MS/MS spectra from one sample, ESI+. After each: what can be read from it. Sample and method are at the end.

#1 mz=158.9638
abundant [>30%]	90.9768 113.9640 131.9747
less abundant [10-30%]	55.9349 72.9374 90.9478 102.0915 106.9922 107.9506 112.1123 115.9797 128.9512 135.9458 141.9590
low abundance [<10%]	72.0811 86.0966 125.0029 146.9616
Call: Reads as inorganic or metal-containing ion. Estimated probability 0.80. Eluted at 4.6 min.

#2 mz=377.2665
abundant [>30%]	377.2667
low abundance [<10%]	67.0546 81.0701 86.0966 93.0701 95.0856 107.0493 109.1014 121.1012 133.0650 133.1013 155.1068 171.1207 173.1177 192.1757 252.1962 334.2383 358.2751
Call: By mass alone: 173.1177 C9H17O3+, 155.1068 C9H15O2+, 133.1013 C10H13+, 121.1012 C9H13+, 109.1014 C8H13+, 107.0493 C7H7O+, 95.0856 C7H11+, 93.0701 C7H9+, 86.0966 C5H12N+, 81.0701 C6H9+, 67.0546 C5H7+. No formula scored well. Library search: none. Eluted at 4.7 min.

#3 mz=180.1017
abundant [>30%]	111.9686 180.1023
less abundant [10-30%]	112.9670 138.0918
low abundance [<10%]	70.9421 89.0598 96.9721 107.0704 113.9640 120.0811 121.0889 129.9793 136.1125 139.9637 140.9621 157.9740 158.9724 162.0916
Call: Ion formula probably C10H14NO2+. Eluted at 4.5 min.

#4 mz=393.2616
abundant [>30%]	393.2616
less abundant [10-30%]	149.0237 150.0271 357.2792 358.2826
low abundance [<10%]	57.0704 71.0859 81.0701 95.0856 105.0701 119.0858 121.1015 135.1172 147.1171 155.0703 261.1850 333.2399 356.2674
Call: Composition C21H38NaO5+; not identified further. A better scan would help confirm this. Eluted at 4.6 min.

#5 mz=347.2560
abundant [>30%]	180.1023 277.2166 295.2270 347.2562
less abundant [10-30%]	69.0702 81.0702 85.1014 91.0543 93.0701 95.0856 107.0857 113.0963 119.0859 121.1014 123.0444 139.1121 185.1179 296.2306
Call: Ion formula probably C20H36NaO3+. Estimated probability 0.58. Eluted at 4.5 min.
Peak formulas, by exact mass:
- 69.0702: C5H9+
- 81.0702: C6H9+
- 85.1014: C6H13+
- 91.0543: C7H7+
- 93.0701: C7H9+
- 95.0856: C7H11+
- 107.0857: C8H11+
- 113.0963: C7H13O+
- 119.0859: C9H11+
- 121.1014: C9H13+
- 123.0444: C7H7O2+
- 139.1121: C9H15O+
- 185.1179: C10H17O3+
- 277.2166: C18H29O2+ (loss of C2H7NaO)
- 295.2270: C18H31O3+ (loss of C2H5Na)
- 347.2562: C20H36NaO3+ precursor

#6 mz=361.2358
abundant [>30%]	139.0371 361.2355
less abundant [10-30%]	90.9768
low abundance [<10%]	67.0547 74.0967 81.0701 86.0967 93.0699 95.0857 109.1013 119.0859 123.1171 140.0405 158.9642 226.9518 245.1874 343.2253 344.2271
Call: Losses from the precursor: H2O to 343.2253. By mass alone: 95.0857 C7H11+, 93.0699 C7H9+, 86.0967 C5H12N+, 81.0701 C6H9+, 67.0547 C5H7+. No formula scored well. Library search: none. Eluted at 4.5 min.

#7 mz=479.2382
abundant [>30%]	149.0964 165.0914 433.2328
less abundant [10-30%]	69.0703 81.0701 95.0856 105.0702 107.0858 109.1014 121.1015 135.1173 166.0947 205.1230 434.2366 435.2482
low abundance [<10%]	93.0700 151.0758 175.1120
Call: Losses from the precursor: CO2 to 435.2482, CH2O2 to 433.2328. By mass alone: 165.0914 C10H13O2+, 151.0758 C9H11O2+, 149.0964 C10H13O+, 135.1173 C10H15+, 121.1015 C9H13+, 109.1014 C8H13+, 107.0858 C8H11+, 105.0702 C8H9+, 95.0856 C7H11+, 93.0700 C7H9+, 81.0701 C6H9+, 69.0703 C5H9+. No formula scored well. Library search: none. Eluted at 4.8 min.

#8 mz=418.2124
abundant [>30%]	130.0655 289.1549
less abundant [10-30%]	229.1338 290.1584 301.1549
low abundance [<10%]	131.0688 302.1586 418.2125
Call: Likely formula C25H27N3O3 ([M+H]+, ion C25H28N3O3+). Estimated probability 0.89. Eluted at 4.5 min.
Peak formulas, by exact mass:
- 130.0655: C9H8N+
- 229.1338: C14H17N2O+
- 289.1549: C16H21N2O3+
- 301.1549: C17H21N2O3+
- 418.2125: C25H28N3O3+ precursor

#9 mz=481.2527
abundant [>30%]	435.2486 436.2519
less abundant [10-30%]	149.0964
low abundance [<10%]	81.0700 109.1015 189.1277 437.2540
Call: Losses from the precursor: CH2O2 to 435.2486. By mass alone: 149.0964 C10H13O+. No formula scored well. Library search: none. Eluted at 4.7 min.

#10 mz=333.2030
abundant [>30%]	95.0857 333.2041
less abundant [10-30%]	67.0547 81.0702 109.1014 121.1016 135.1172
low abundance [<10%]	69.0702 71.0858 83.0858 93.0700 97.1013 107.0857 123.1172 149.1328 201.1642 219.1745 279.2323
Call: By mass alone: 149.1328 C11H17+, 135.1172 C10H15+, 123.1172 C9H15+, 121.1016 C9H13+, 109.1014 C8H13+, 107.0857 C8H11+, 97.1013 C7H13+, 95.0857 C7H11+, 93.0700 C7H9+, 83.0858 C6H11+, 81.0702 C6H9+, 71.0858 C5H11+, 69.0702 C5H9+, 67.0547 C5H7+. No formula scored well. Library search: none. Eluted at 4.7 min.

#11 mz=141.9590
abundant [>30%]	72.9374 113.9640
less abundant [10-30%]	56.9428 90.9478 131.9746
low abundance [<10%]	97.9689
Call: Reads as inorganic or metal-containing ion. Estimated probability 0.80. Eluted at 4.6 min.

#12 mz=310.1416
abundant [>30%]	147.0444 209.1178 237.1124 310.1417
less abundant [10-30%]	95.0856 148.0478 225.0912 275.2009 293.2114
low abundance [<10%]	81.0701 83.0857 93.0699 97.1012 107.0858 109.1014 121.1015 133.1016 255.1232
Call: [M+Na]+ of C17H21NO3, probably Piperanine, O=C(C=CCCc1ccc2c(c1)OCO2)N1CCCCC1. Likely class: Benzodioxoles. Another ion of the same compound would help confirm this. Estimated probability 0.80. Eluted at 4.6 min.
Peak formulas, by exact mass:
- 81.0701: C6H9+
- 83.0857: C6H11+
- 93.0699: C7H9+
- 95.0856: C7H11+
- 97.1012: C7H13+
- 107.0858: C8H11+
- 109.1014: C8H13+
- 121.1015: C9H13+
- 133.1016: C10H13+
- 147.0444: C9H7O2+
- 209.1178: C12H17O3+
- 225.0912: C15H13O2+ (loss of C2H8NNaO)
- 237.1124: C14H16NNaO+•
- 255.1232: C14H18NNaO2+•
- 310.1417: C17H21NNaO3+ precursor

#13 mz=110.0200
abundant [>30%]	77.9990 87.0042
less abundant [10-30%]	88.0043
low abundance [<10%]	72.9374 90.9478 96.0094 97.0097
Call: Reads as magnesium adduct ion (MgC2H4N3O+). A better scan would help confirm this. Estimated probability 0.89. Eluted at 4.6 min.

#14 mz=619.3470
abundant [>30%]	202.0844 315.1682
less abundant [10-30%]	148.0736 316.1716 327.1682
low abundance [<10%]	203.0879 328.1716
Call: [M+Na]+ of C33H48N4O6, probably Stercobilinogen, CCC1C(=O)NC(Cc2[nH]c(Cc3[nH]c(CC4NC(=O)C(C)C4CC)c(C)c3CCC(=O)O)c(CCC(=O)O)c2C)C1C. Estimated probability 0.77. Eluted at 4.5 min.
Peak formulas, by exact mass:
- 148.0736: C7H11NNaO+
- 202.0844: C10H13NNaO2+
- 315.1682: C16H24N2NaO3+
- 327.1682: C17H24N2NaO3+
Possible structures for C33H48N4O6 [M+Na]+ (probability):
- Stercobilinogen, CCC1C(=O)NC(Cc2[nH]c(Cc3[nH]c(CC4NC(=O)C(C)C4CC)c(C)c3CCC(=O)O)c(CCC(=O)O)c2C)C1C, p=0.77
- not listed, p=0.23

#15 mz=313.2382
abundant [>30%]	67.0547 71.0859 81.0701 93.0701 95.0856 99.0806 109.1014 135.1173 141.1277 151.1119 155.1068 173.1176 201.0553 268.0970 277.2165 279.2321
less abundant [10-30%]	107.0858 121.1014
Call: Likely formula C18H32O4 ([M+H]+, ion C18H33O4+). Estimated probability 0.70. Eluted at 4.6 min.
Peak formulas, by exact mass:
- 67.0547: C5H7+
- 71.0859: C5H11+
- 81.0701: C6H9+
- 93.0701: C7H9+
- 95.0856: C7H11+
- 99.0806: C6H11O+
- 107.0858: C8H11+
- 109.1014: C8H13+
- 121.1014: C9H13+
- 135.1173: C10H15+
- 141.1277: C9H17O+
- 151.1119: C10H15O+
- 155.1068: C9H15O2+
- 173.1176: C9H17O3+
- 277.2165: C18H29O2+ (loss of 2 H2O)

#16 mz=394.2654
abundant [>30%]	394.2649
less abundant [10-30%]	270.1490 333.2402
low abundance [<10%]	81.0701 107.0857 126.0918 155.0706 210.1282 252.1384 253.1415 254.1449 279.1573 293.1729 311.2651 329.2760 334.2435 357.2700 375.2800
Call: Losses from the precursor: C2H4O2 to 334.2435. By mass alone: 155.0706 C8H11O3+, 126.0918 C7H12NO+, 107.0857 C8H11+, 81.0701 C6H9+. No formula scored well. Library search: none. Eluted at 4.5 min.

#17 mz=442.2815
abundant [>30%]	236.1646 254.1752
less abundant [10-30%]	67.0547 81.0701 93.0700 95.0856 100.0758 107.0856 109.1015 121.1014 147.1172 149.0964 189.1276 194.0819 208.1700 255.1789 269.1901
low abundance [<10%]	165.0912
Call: By mass alone: 149.0964 C10H13O+, 147.1172 C11H15+, 121.1014 C9H13+, 109.1015 C8H13+, 107.0856 C8H11+, 100.0758 C5H10NO+, 95.0856 C7H11+, 93.0700 C7H9+, 81.0701 C6H9+, 67.0547 C5H7+. Candidate ion formulas, none certain: C23H40NO7+ (score 0.12, explains 91%). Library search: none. Eluted at 4.5 min.

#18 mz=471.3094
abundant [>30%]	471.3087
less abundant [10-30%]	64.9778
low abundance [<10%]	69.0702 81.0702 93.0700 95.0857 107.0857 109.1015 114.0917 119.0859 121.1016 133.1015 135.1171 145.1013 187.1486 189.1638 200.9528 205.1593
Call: Likely formula C27H44O5 ([M+Na]+, ion C27H44NaO5+). Likely class: Steroids and steroid derivatives. Another ion of the same compound would help confirm this. Estimated probability 0.81. Eluted at 4.7 min.
Peak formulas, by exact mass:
- 69.0702: C5H9+
- 81.0702: C6H9+
- 93.0700: C7H9+
- 95.0857: C7H11+
- 107.0857: C8H11+
- 109.1015: C8H13+
- 119.0859: C9H11+
- 121.1016: C9H13+
- 133.1015: C10H13+
- 135.1171: C10H15+
- 145.1013: C11H13+
- 187.1486: C14H19+
- 189.1638: C14H21+
- 205.1593: C14H21O+
- 471.3087: C27H44NaO5+ precursor

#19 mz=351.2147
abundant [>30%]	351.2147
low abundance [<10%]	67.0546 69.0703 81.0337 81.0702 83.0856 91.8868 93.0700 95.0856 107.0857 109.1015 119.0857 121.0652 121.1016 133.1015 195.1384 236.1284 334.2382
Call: Likely formula C18H32O5 ([M+Na]+, ion C18H32NaO5+). Estimated probability 0.79. Eluted at 4.5 min.
Peak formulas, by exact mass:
- 67.0546: C5H7+
- 69.0703: C5H9+
- 81.0337: C5H5O+
- 81.0702: C6H9+
- 83.0856: C6H11+
- 93.0700: C7H9+
- 95.0856: C7H11+
- 107.0857: C8H11+
- 109.1015: C8H13+
- 119.0857: C9H11+
- 121.0652: C8H9O+
- 121.1016: C9H13+
- 133.1015: C10H13+
- 195.1384: C12H19O2+
- 351.2147: C18H32NaO5+ precursor

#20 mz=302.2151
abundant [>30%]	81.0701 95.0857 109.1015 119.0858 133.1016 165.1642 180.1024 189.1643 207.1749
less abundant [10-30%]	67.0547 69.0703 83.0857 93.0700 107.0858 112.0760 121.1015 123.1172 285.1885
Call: Composition C16H32NO2S+; not identified further. A better scan would help confirm this. Estimated probability 0.95. Eluted at 4.5 min.
Peak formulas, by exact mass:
- 67.0547: C5H7+
- 69.0703: C5H9+
- 81.0701: C6H9+
- 83.0857: C6H11+
- 93.0700: C7H9+
- 95.0857: C7H11+
- 107.0858: C8H11+
- 109.1015: C8H13+
- 112.0760: C6H10NO+
- 119.0858: C9H11+
- 121.1015: C9H13+
- 123.1172: C9H15+
- 133.1016: C10H13+
- 165.1642: C12H21+
- 189.1643: C14H21+
- 207.1749: C14H23O+ (loss of C2H9NOS)
- 285.1885: C16H29O2S+ (loss of NH3)

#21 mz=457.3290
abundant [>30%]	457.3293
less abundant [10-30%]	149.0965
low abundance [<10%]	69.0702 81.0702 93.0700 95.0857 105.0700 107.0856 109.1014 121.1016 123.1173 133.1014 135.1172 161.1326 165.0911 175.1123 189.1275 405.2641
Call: Ion formula probably C27H46NaO4+. Another ion of the same compound would help confirm this. Estimated probability 0.61. Eluted at 4.5 min.
Peak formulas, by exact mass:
- 69.0702: C5H9+
- 81.0702: C6H9+
- 93.0700: C7H9+
- 95.0857: C7H11+
- 105.0700: C8H9+
- 107.0856: C8H11+
- 109.1014: C8H13+
- 121.1016: C9H13+
- 123.1173: C9H15+
- 133.1014: C10H13+
- 135.1172: C10H15+
- 149.0965: C10H13O+
- 161.1326: C12H17+
- 165.0911: C10H13O2+
- 175.1123: C12H15O+
- 189.1275: C13H17O+
- 457.3293: C27H46NaO4+ precursor

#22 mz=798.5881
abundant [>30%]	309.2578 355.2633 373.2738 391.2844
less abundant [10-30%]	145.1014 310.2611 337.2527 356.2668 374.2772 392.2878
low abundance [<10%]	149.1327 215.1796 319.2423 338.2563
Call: [2M+NH4]+ of C24H38O4; a weak lead is 12-Ketolithocholic acid, CC(CCC(=O)O)C1CCC2C3CCC4CC(O)CCC4(C)C3CC(=O)C12C or something close to it. Another ion of the same compound would help confirm this. Estimated probability 0.55. Eluted at 4.7 min.
Peak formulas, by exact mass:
- 145.1014: C11H13+
- 149.1327: C11H17+
- 215.1796: C16H23+
- 309.2578: C23H33+
- 337.2527: C24H33O+
- 355.2633: C24H35O2+
- 373.2738: C24H37O3+
- 391.2844: C24H39O4+

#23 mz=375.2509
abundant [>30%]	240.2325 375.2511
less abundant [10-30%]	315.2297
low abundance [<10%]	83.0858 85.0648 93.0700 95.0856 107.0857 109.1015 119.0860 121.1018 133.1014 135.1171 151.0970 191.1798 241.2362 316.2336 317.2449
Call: Ion formula probably C21H36NaO4+. Eluted at 4.8 min.

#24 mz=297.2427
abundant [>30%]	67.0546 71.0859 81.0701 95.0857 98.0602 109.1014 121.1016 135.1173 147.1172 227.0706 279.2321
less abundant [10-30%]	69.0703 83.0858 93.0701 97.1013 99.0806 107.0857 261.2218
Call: Tentatively the lipid FA 18:1;O2 (C18H34O4, [M+H-H2O]+). Estimated probability 0.54. Eluted at 4.7 min.
Peak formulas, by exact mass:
- 67.0546: C5H7+
- 69.0703: C5H9+
- 71.0859: C5H11+
- 81.0701: C6H9+
- 83.0858: C6H11+
- 93.0701: C7H9+
- 95.0857: C7H11+
- 97.1013: C7H13+
- 99.0806: C6H11O+
- 107.0857: C8H11+
- 109.1014: C8H13+
- 121.1016: C9H13+
- 135.1173: C10H15+
- 147.1172: C11H15+
- 261.2218: C18H29O+ (loss of 2 H2O)
- 279.2321: C18H31O2+ (loss of H2O)

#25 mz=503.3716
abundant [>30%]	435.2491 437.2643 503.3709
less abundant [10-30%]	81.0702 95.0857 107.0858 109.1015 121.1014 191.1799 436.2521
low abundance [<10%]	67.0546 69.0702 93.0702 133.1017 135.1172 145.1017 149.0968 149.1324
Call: Ion formula probably C29H52NaO5+. This spectrum alone may not be enough to confirm it. Some main peaks are unassigned, so the spectrum may be mixed. Eluted at 4.6 min.

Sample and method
Source: Homo sapiens
Mass spectrometer: Q Exactive
Sample metadata: material form: lyophilized; material: feces; treatment: vegan diet; method: Q Exactive, C18 reverse phase, positive mode; extract: methanol-water (1:1)
Title: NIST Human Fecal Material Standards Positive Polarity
